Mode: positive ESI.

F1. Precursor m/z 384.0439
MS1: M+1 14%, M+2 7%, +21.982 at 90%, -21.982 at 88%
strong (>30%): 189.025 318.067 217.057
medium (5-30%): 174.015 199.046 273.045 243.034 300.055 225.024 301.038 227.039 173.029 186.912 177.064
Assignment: Ranked ion formulas (unconfirmed): C15H12F2N3O5S+ (88% of fragment height). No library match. tR 11.7 min. Collision energy 15.

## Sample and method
MS platform: Waters SYNAPT G2-S
